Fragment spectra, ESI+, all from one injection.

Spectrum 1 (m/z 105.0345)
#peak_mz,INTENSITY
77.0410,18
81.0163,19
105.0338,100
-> Best ion formula, uncertain: C7H5O+. Possibly formed in the source. It comes off at 4.4 min.

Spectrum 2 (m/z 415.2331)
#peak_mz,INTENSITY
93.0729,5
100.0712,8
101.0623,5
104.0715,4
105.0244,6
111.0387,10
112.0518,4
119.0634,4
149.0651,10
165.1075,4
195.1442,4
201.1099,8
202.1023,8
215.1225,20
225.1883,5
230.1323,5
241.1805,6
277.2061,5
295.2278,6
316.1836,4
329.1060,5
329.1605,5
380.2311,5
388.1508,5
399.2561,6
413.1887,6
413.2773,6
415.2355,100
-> By mass alone: 104.0715 C4H10NO2+. No confident formula. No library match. It comes off at 5.4 min.

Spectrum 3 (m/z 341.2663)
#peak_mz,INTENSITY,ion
97.0940,5,
105.0325,12,C7H5O+
111.0430,5,C6H7O2+
147.0706,5,
163.0752,100,C10H11O2+ loss of C10H26O2
175.1504,5,
189.1661,4,
277.2419,4,
280.2648,7,
298.2630,9,
341.2684,49,precursor
-> Best ion formula, uncertain: C20H37O4+. Another ion of the same compound would help confirm this. It comes off at 6.8 min.

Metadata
Organism or sample type: Homo sapiens
MS platform: maXis
Study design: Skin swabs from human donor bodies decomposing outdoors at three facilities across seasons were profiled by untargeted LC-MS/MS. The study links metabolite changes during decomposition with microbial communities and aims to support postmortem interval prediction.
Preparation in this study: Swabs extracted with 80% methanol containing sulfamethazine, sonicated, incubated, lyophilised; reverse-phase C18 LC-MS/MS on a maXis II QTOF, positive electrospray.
Run details: clinical group: deceased; extract: 80% methanol; method: reverse phase C18, positive ESI, maXis II; treatment: decomposition of donor body outdoors; material: skin swab
Project: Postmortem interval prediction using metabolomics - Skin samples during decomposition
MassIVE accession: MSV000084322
